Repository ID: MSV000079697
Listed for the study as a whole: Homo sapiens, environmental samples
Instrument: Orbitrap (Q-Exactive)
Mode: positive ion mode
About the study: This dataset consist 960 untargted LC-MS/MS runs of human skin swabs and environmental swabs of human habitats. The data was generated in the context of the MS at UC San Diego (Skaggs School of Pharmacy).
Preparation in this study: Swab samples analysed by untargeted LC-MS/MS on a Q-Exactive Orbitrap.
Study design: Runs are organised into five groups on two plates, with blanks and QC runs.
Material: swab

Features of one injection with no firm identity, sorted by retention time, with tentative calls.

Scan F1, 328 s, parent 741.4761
strong (>30%): 89.0602 [C4H9O2+] 133.0859 [C6H13O3+] 644.4938
medium (5-30%): 85.1017 [C6H13+] 87.0445 [C4H7O2+] 177.1120 [C8H17O4+] 227.2003 [C14H27O2+] 627.4673 [C32H67O11+] 628.4708 645.4969
Annotation: C38H70NaO12+; most likely C38H70O12 as [M+Na]+. No structure assigned. This ion alone may not settle the call. Confidence 0.77.

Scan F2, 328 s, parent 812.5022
strong (>30%): 89.0602 [C4H9O2+] 133.0859 [C6H13O3+]
medium (5-30%): 85.1017 [C6H13+] 87.0446 [C4H7O2+] 117.0912 [C6H13O2+] 177.1120 [C8H17O4+] 715.5193 [C36H75O13+ loss of H3NO3S] 716.5384 732.5455 733.5490
Annotation: Tentatively CCCCCCCCCCCCOCCOCCOCCOCCOCCOCCOCCOCCOCCOCCOCCOCCOS(=O)(=O)O or a related isomer (C36H74O16S, [M+NH4]+). Confidence 0.54.
Possible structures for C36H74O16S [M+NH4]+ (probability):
- 0.54 CCCCCCCCCCCCOCCOCCOCCOCCOCCOCCOCCOCCOCCOCCOCCOCCOS(=O)(=O)O
- 0.46 other

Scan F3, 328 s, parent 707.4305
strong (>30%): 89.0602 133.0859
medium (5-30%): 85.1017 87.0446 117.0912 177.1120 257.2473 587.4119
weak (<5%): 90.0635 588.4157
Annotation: By mass alone: 133.0859 C6H13O3+, 117.0912 C6H13O2+, 89.0602 C4H9O2+, 87.0446 C4H7O2+, 85.1017 C6H13+. Commonly read as 133.0859 (polyethylene glycol unit), 89.0602 (polyethylene glycol unit), though other structures fit. No confident formula. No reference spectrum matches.

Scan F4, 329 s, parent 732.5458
strong (>30%): 89.0602 [C4H9O2+] 133.0859 [C6H13O3+]
medium (5-30%): 85.1017 [C6H13+] 87.0446 [C4H7O2+] 117.0912 [C6H13O2+] 177.1120 [C8H17O4+] 257.2471 [C16H33O2+]
weak (<5%): 90.0635 134.0893 301.2731 [C18H37O3+]
Annotation: Tentatively CCCCCCCCCCCCOCCOCCOCCOCCOCCOCCOCCOCCOCCOCCOCCOCCO or a related isomer (C36H74O13, [M+NH4]+). Likely class: Organooxygen compounds. Confidence 0.55.
Possible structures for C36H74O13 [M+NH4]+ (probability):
- 0.55 CCCCCCCCCCCCOCCOCCOCCOCCOCCOCCOCCOCCOCCOCCOCCOCCO
- 0.45 other

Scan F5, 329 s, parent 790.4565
strong (>30%): 693.4753 [C34H70NaO12+ loss of H3NO3S] 694.4786
medium (5-30%): 85.1017 [C6H13+] 89.0602 [C4H9O2+] 133.0859 [C6H13O3+] 177.1120 [C8H17O4+] 695.4810
weak (<5%): 87.0446 117.0912 283.2627
Annotation: Tentative composition C34H73NNaO15S+. This ion alone may not settle the call. Confidence 0.73.

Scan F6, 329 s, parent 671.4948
strong (>30%): 89.0602 [C4H9O2+] 133.0860 [C6H13O3+]
medium (5-30%): 85.1017 [C6H13+] 87.0446 [C4H7O2+] 117.0912 [C6H13O2+] 177.1120 [C8H17O4+] 255.2315 [C16H31O2+] 593.3340
weak (<5%): 90.0635 97.1016
Annotation: C34H71O12+; most likely C34H70O12 as [M+H]+. No structure assigned. Confidence 0.79.
Possible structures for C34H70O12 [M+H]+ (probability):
- 0.40 CCCCCCCCCCCCOCCOCCOCCOCCOCCOCCOCCOCCOCCOCCOCCO
- 0.60 other

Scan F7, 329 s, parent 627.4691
strong (>30%): 89.0602 [C4H9O2+] 133.0859 [C6H13O3+]
medium (5-30%): 85.1017 [C6H13+] 87.0446 [C4H7O2+] 117.0912 [C6H13O2+] 177.1119 [C8H17O4+] 255.2315 [C16H31O2+]
weak (<5%): 90.0634 97.1016 549.3083
Annotation: Tentatively CCCCCCCCCCCCOCCOCCOCCOCCOCCOCCOCCOCCOCCOCCO or a related isomer (C32H66O11, [M+H]+). Confidence 0.56.
Possible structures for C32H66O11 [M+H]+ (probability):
- 0.56 CCCCCCCCCCCCOCCOCCOCCOCCOCCOCCOCCOCCOCCOCCO
- 0.44 other

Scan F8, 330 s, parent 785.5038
strong (>30%): 89.0602 [C4H9O2+] 133.0859 [C6H13O3+] 688.5197
medium (5-30%): 85.1017 [C6H13+] 87.0446 [C4H7O2+] 117.0912 [C6H13O2+] 177.1120 [C8H17O4+] 671.4932 [C34H71O12+] 672.4971 689.5230
Annotation: Tentative composition C40H74NaO13+. This ion alone may not settle the call. Confidence 0.68.

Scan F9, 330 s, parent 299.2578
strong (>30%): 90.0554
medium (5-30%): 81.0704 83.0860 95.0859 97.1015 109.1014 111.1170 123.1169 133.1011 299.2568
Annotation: C18H35O3+; most likely C18H34O3 as [M+H]+. No structure assigned. Much of the strong signal is not assigned to this ion.

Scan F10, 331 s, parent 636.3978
strong (>30%): 89.0602 [C4H9O2+] 133.0860 [C6H13O3+] 539.4150 [C28H59O9+ loss of H3NO3S]
medium (5-30%): 85.1017 [C6H13+] 177.1120 [C8H17O4+] 184.0732 [C9H12O4+•] 257.2472 [C16H33O2+] 371.2271 [C16H35O9+] 540.4183 556.4415
Annotation: Likely CCCCCCCCCCCCOCCOCCOCCOCCOCCOCCOCCOCCOS(=O)(=O)O or a close isomer (C28H58O12S, [M+NH4]+). Confidence 0.70.
Possible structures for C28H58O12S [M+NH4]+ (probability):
- 0.70 CCCCCCCCCCCCOCCOCCOCCOCCOCCOCCOCCOCCOS(=O)(=O)O
- 0.30 other

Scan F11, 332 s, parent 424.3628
strong (>30%): 89.0602 133.0859
medium (5-30%): 85.1017 [C6H13+] 177.1119 180.9894 239.1485 [C10H23O6+] 407.3361 [C22H47O6+ loss of NH3] 408.3396
weak (<5%): 90.0634 257.2470
Annotation: Likely Laureth-5, CCCCCCCCCCCCOCCOCCOCCOCCOCCO or a close isomer (C22H46O6, [M+NH4]+). Likely class: Organooxygen compounds. Confidence 0.73.
Possible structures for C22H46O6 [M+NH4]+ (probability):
- 0.73 Laureth-5, CCCCCCCCCCCCOCCOCCOCCOCCOCCO
- 0.27 other

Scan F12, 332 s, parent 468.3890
strong (>30%): 89.0602 133.0859
medium (5-30%): 85.1017 [C6H13+] 90.0634 177.1119 257.2471 [C16H33O2+] 283.1747 [C12H27O7+] 451.3624 [C24H51O7+ loss of NH3] 452.3656
weak (<5%): 97.1015
Annotation: C24H54NO7+; most likely C24H50O7 as [M+NH4]+. No structure assigned. Confidence 0.81.
Possible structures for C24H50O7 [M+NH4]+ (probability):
- 0.38 Hexaethylene glycol monododecyl ether, CCCCCCCCCCCCOCCOCCOCCOCCOCCOCCO
- 0.05 CCCCCCCCCCC(C)OCCOCCOCCOCCOCCOCCO (in silico)
- 0.57 other

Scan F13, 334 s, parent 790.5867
strong (>30%): 89.0602 [C4H9O2+] 133.0859 [C6H13O3+]
medium (5-30%): 85.1017 [C6H13+] 87.0445 [C4H7O2+] 117.0912 [C6H13O2+] 177.1120 [C8H17O4+] 283.2628 [C18H35O2+] 693.4760 694.4795 790.5893 [C39H84NO14+ (precursor)]
Annotation: C39H84NO14+; most likely C39H80O14 as [M+NH4]+. No structure assigned. Confidence 0.83.
Possible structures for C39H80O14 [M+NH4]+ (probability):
- 0.45 CCCCCCCCCCCCCOCCOCCOCCOCCOCCOCCOCCOCCOCCOCCOCCOCCOCCO
- 0.05 CC(C)CCCCCCCCCCOCCOCCOCCOCCOCCOCCOCCOCCOCCOCCOCCOCCOCCO
- 0.50 other

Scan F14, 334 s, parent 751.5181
strong (>30%): 751.5168 [C37H76NaO13+ (precursor)]
medium (5-30%): 89.0602 [C4H9O2+] 255.2315 [C16H31O2+] 283.2628 [C18H35O2+]
weak (<5%): 87.0446 [C4H7O2+] 99.0444 [C5H7O2+] 111.0444 [C6H7O2+] 133.0859 [C6H13O3+] 177.1121 [C8H17O4+] 284.2657
Annotation: C37H76NaO13+; most likely C37H76O13 as [M+Na]+. No structure assigned. This ion alone may not settle the call. Confidence 0.72.

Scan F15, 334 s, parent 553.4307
strong (>30%): 89.0602 [C4H9O2+] 133.0860 [C6H13O3+]
medium (5-30%): 85.1017 [C6H13+] 87.0446 [C4H7O2+] 117.0912 [C6H13O2+] 177.1120 [C8H17O4+] 473.3446
weak (<5%): 90.0635 134.0893 227.2003 [C14H27O2+]
Annotation: C29H61O9+; most likely C29H60O9 as [M+H]+. No structure assigned. Likely class: Organooxygen compounds. Confidence 0.88.
Possible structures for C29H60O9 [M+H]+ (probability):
- 0.28 CCCCCCCCCCCCCOCCOCCOCCOCCOCCOCCOCCOCCO
- 0.72 other

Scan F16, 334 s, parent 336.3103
strong (>30%): 89.0602 151.0965 [C6H15O4+]
medium (5-30%): 85.1017 [C6H13+] 107.0706 [C4H11O3+] 133.0860 152.0998 319.2838 [C18H39O4+ loss of NH3] 320.2870
weak (<5%): 90.0635 97.1017
Annotation: Likely Triethylene Glycol Monododecyl Ether, CCCCCCCCCCCCOCCOCCOCCO or a close isomer (C18H38O4, [M+NH4]+). Likely class: Organooxygen compounds. Confidence 0.72.
Possible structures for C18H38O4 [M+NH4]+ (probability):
- 0.72 Triethylene Glycol Monododecyl Ether, CCCCCCCCCCCCOCCOCCOCCO
- 0.06 2-[2-[2-(10-methylundecoxy)ethoxy]ethoxy]ethanol, CC(C)CCCCCCCCCOCCOCCOCCO
- 0.05 2-[2-[2-(3-methylundecoxy)ethoxy]ethoxy]ethanol, CCCCCCCCC(C)CCOCCOCCOCCO
- 0.04 2-[2-[2-(9-methylundecoxy)ethoxy]ethoxy]ethanol, CCC(C)CCCCCCCCOCCOCCOCCO
- 0.03 2-[2-[2-(5-methylundecoxy)ethoxy]ethoxy]ethanol, CCCCCCC(C)CCCCOCCOCCOCCO
- 0.10 other

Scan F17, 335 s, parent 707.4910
strong (>30%): 707.4908 [C35H72NaO12+ (precursor)]
medium (5-30%): 255.2315 [C16H31O2+]
weak (<5%): 87.0445 [C4H7O2+] 89.0602 [C4H9O2+] 111.0441 [C6H7O2+] 133.0859 [C6H13O3+] 283.2628 [C18H35O2+] 284.2660
Annotation: C35H72NaO12+; most likely C35H72O12 as [M+Na]+. No structure assigned. Likely class: Organooxygen compounds. This ion alone may not settle the call. Confidence 0.89.

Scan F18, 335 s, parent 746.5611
strong (>30%): 89.0602 [C4H9O2+] 133.0860 [C6H13O3+]
medium (5-30%): 85.1017 [C6H13+] 87.0446 [C4H7O2+] 117.0912 [C6H13O2+] 177.1120 [C8H17O4+] 283.2627 [C18H35O2+]
weak (<5%): 90.0634 271.2628 [C17H35O2+] 649.4496
Annotation: Tentatively CCCCCCCCCCCCCOCCOCCOCCOCCOCCOCCOCCOCCOCCOCCOCCOCCO or a related isomer (C37H76O13, [M+NH4]+). Confidence 0.51.
Possible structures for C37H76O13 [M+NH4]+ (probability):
- 0.37 CCCCCCCCCCCCCOCCOCCOCCOCCOCCOCCOCCOCCOCCOCCOCCOCCO
- 0.04 CC(C)CCCCCCCCCCOCCOCCOCCOCCOCCOCCOCCOCCOCCOCCOCCOCCO
- 0.59 other

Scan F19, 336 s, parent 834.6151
strong (>30%): 89.0602 [C4H9O2+] 133.0860 [C6H13O3+]
medium (5-30%): 85.1017 [C6H13+] 87.0446 [C4H7O2+] 117.0912 [C6H13O2+] 177.1120 [C8H17O4+] 385.2919 737.5026
weak (<5%): 131.0703 [C6H11O3+] 271.2627 [C17H35O2+]
Annotation: Tentatively CCCCCCCCCCCCCOCCOCCOCCOCCOCCOCCOCCOCCOCCOCCOCCOCCOCCOCCO or a related isomer (C41H84O15, [M+NH4]+). Likely class: Organooxygen compounds. Confidence 0.51.
Possible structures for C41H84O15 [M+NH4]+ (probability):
- 0.37 CCCCCCCCCCCCCOCCOCCOCCOCCOCCOCCOCCOCCOCCOCCOCCOCCOCCOCCO
- 0.05 CC(C)CCCCCCCCCCOCCOCCOCCOCCOCCOCCOCCOCCOCCOCCOCCOCCOCCOCCO
- 0.58 other

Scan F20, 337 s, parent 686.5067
strong (>30%): 255.2315 [C16H31O2+]
medium (5-30%): 89.0602 [C4H9O2+] 133.0859 [C6H13O3+] 256.2348
weak (<5%): 85.1017 87.0445 177.1120 [C8H17O4+]
Annotation: Tentatively CCCCCCCCCCCCCC(=O)OCCOCCOCCOCCOCCOCCOCCOCCOCCOCCO or a related isomer (C34H68O12, [M+NH4]+). Likely class: Fatty Acyls. Confidence 0.63.
Possible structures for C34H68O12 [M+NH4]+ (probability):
- 0.63 CCCCCCCCCCCCCC(=O)OCCOCCOCCOCCOCCOCCOCCOCCOCCOCCO
- 0.37 other

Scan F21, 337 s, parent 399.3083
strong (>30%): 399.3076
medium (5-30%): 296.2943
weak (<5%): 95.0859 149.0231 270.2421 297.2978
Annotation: Tentative composition C21H44NaO5+. This scan alone may not settle the call.

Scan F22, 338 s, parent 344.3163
strong (>30%): 88.0762 [C4H10NO+] 106.0866 [C4H12NO2+]
medium (5-30%): 240.2319 [C15H30NO+] 241.2352 283.2628 [C18H35O2+ loss of C2H7NO] 344.3156 [C20H42NO3+ (precursor)]
weak (<5%): 107.0899 242.2383 284.2662 326.3051
Annotation: Likely N,N-bis(2-hydroxyethyl)hexadecanamide, CCCCCCCCCCCCCCCC(=O)N(CCO)CCO or a close isomer (C20H41NO3, [M+H]+). Confidence 0.71.
Possible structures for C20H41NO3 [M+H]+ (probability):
- 0.71 N,N-bis(2-hydroxyethyl)hexadecanamide, CCCCCCCCCCCCCCCC(=O)N(CCO)CCO
- 0.29 other

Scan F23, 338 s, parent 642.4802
strong (>30%): 255.2316 [C16H31O2+]
medium (5-30%): 89.0602 [C4H9O2+] 133.0860 [C6H13O3+] 256.2349
weak (<5%): 85.1017 87.0446 177.1120 [C8H17O4+]
Annotation: Tentatively CCCCCCCCCCCCCC(=O)OCCOCCOCCOCCOCCOCCOCCOCCOCCO or a related isomer (C32H64O11, [M+NH4]+). Likely class: Fatty Acyls. Confidence 0.69.
Possible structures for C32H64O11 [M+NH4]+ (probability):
- 0.69 CCCCCCCCCCCCCC(=O)OCCOCCOCCOCCOCCOCCOCCOCCOCCO
- 0.31 other

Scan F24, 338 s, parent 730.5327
strong (>30%): 89.0602 [C4H9O2+] 255.2315 [C16H31O2+]
medium (5-30%): 87.0445 [C4H7O2+] 133.0859 [C6H13O3+] 177.1120 [C8H17O4+] 256.2348
weak (<5%): 85.1017 117.0911 171.1378 [C10H19O2+] 227.2002
Annotation: Likely CCCCCCCCCCCCCC(=O)OCCOCCOCCOCCOCCOCCOCCOCCOCCOCCOCCO or a close isomer (C36H72O13, [M+NH4]+). Likely class: Fatty Acyls. Confidence 0.73.
Possible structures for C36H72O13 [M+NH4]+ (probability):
- 0.73 CCCCCCCCCCCCCC(=O)OCCOCCOCCOCCOCCOCCOCCOCCOCCOCCOCCO
- 0.27 other

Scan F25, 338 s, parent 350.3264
strong (>30%): 89.0602 151.0964 [C6H15O4+]
medium (5-30%): 81.0704 [C6H9+] 85.1017 [C6H13+] 95.0859 [C7H11+] 107.0705 [C4H11O3+] 133.0859 152.0998 333.2999 [C19H41O4+ loss of NH3] 335.2942
Annotation: Tentatively 2-[2-(2-tridecoxyethoxy)ethoxy]ethanol, CCCCCCCCCCCCCOCCOCCOCCO or a related isomer (C19H40O4, [M+NH4]+). Likely class: Organooxygen compounds. Confidence 0.55.
Possible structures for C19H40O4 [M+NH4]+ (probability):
- 0.55 2-[2-(2-tridecoxyethoxy)ethoxy]ethanol, CCCCCCCCCCCCCOCCOCCOCCO
- 0.07 2-[2-[2-(11-methyldodecoxy)ethoxy]ethoxy]ethanol, CC(C)CCCCCCCCCCOCCOCCOCCO
- 0.38 other

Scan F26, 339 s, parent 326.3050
strong (>30%): 90.0554 [C3H8NO2+] 309.2770 326.3049 [C20H40NO2+ (precursor)]
medium (5-30%): 81.0704 [C6H9+] 83.0861 [C6H11+] 95.0859 [C7H11+] 97.1015 [C7H13+] 109.1014 [C8H13+] 121.1012 [C9H13+] 308.2944 [C20H38NO+ loss of H2O]
Annotation: Tentatively the lipid NAE 18:1 (C20H39NO2, [M+H]+). Confidence 0.52.

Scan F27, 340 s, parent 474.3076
strong (>30%): 89.0602 [C4H9O2+] 133.0860 [C6H13O3+] 195.1226 [C8H19O5+] 331.1927 377.3257 [C21H45O5+ loss of H3NO3S]
medium (5-30%): 85.1017 [C6H13+] 107.0706 [C4H11O3+] 177.1120 [C8H17O4+] 332.1957 378.3292
Annotation: Tentatively CCCCCCCCCCCCCOCCOCCOCCOCCOS(=O)(=O)O or a related isomer (C21H44O8S, [M+NH4]+). Likely class: Organic sulfuric acids and derivatives. Confidence 0.59.
Possible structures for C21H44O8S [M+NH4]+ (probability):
- 0.59 CCCCCCCCCCCCCOCCOCCOCCOCCOS(=O)(=O)O
- 0.41 other

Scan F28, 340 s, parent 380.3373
strong (>30%): 89.0602 133.0860 195.1226 [C8H19O5+] 363.3101 [C20H43O5+ loss of NH3]
medium (5-30%): 85.1017 [C6H13+] 90.0635 107.0706 [C4H11O3+] 115.0868 177.1121 364.3145
Annotation: Likely 3,6,9,12-Tetraoxatetracosan-1-ol, CCCCCCCCCCCCOCCOCCOCCOCCO or a close isomer (C20H42O5, [M+NH4]+). Confidence 0.81.
Possible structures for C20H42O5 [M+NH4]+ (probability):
- 0.81 3,6,9,12-Tetraoxatetracosan-1-ol, CCCCCCCCCCCCOCCOCCOCCOCCO
- 0.06 2-[2-[2-[2-(3-methylundecoxy)ethoxy]ethoxy]ethoxy]ethanol, CCCCCCCCC(C)CCOCCOCCOCCOCCO
- 0.13 other

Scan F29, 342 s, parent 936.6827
strong (>30%): 89.0602 [C4H9O2+] 133.0860 [C6H13O3+]
medium (5-30%): 85.1017 [C6H13+] 87.0446 [C4H7O2+] 117.0912 [C6H13O2+] 131.0703 [C6H11O3+] 177.1120 [C8H17O4+]
weak (<5%): 90.0635 97.1016 [C7H13+] 936.6852 [C46H98NO17+ (precursor)]
Annotation: Tentatively CCCCCCCCCCCCCCOCCOCCOCCOCCOCCOCCOCCOCCOCCOCCOCCOCCOCCOCCOCCOCCO or a related isomer (C46H94O17, [M+NH4]+). Confidence 0.52.
Possible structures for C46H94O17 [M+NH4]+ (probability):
- 0.41 CCCCCCCCCCCCCCOCCOCCOCCOCCOCCOCCOCCOCCOCCOCCOCCOCCOCCOCCOCCOCCO
- 0.59 other

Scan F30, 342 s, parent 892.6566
strong (>30%): 89.0602 [C4H9O2+] 133.0860 [C6H13O3+]
medium (5-30%): 85.1017 [C6H13+] 87.0446 [C4H7O2+] 117.0912 [C6H13O2+] 177.1121 [C8H17O4+]
weak (<5%): 90.0635 97.1016 [C7H13+] 131.0704 [C6H11O3+] 285.2785 [C18H37O2+]
Annotation: Tentatively CCCCCCCCCCCCCCOCCOCCOCCOCCOCCOCCOCCOCCOCCOCCOCCOCCOCCOCCOCCO or a related isomer (C44H90O16, [M+NH4]+). Confidence 0.52.
Possible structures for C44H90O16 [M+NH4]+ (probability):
- 0.33 CCCCCCCCCCCCCCOCCOCCOCCOCCOCCOCCOCCOCCOCCOCCOCCOCCOCCOCCOCCO
- 0.67 other

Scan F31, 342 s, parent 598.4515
strong (>30%): 87.0446 [C4H7O2+]
medium (5-30%): 85.1017 [C6H13+] 89.0602 [C4H9O2+] 131.1067 [C7H15O2+] 133.0860 [C6H13O3+] 255.2315 [C16H31O2+] 598.4512 [C30H64NO10+ (precursor)]
weak (<5%): 88.0479 103.0393 [C4H7O3+] 177.1120 [C8H17O4+]
Annotation: Tentatively CCCCCCCCCCCCOCCOCCOCCOCCOCCOCCOCCOCCOC(C)=O or a related isomer (C30H60O10, [M+NH4]+). Confidence 0.52.
Possible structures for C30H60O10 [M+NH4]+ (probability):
- 0.52 CCCCCCCCCCCCOCCOCCOCCOCCOCCOCCOCCOCCOC(C)=O
- 0.03 CCCCCCCCCCCCOC=COCCOCCOCCOCCOCCOCCOCCOCCO (in silico)
- 0.45 other

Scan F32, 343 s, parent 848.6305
strong (>30%): 89.0602 [C4H9O2+] 133.0860 [C6H13O3+]
medium (5-30%): 85.1017 [C6H13+] 87.0446 [C4H7O2+] 117.0912 [C6H13O2+] 177.1120 [C8H17O4+]
weak (<5%): 90.0635 97.1016 [C7H13+] 131.0703 [C6H11O3+] 285.2782 [C18H37O2+]
Annotation: C42H90NO15+; most likely C42H86O15 as [M+NH4]+. No structure assigned. Confidence 0.78.
Possible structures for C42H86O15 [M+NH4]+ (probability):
- 0.47 CCCCCCCCCCCCCCOCCOCCOCCOCCOCCOCCOCCOCCOCCOCCOCCOCCOCCOCCO
- 0.53 other

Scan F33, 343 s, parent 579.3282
strong (>30%): 180.9896 [C4H6O6P+] 235.0000 [C7H8O7P+] 262.9949 [C8H8O8P+]
medium (5-30%): 152.9946 [C3H6O5P+] 162.9791 [C4H4O5P+] 219.0051 [C7H8O6P+] 237.0520 [C8H14O6P+] 244.9843 [C8H6O7P+] 319.0574 449.1929 [C20H34O9P+]
Annotation: Tentative composition C28H52O10P+. Confidence 0.67.

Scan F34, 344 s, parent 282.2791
strong (>30%): 83.0861 [C6H11+] 95.0860 [C7H11+] 97.1016 [C7H13+] 247.2419 [C18H31+ loss of H2O + NH3] 265.2523 [C18H33O+ loss of NH3] 282.2788 [C18H36NO+ (precursor)]
medium (5-30%): 81.0705 [C6H9+] 111.1171 [C8H15+] 121.1013 [C9H13+] 135.1169 [C10H15+]
Annotation: Tentatively the lipid FA 18:1 amide (C18H35NO, [M+H]+). Confidence 0.64.
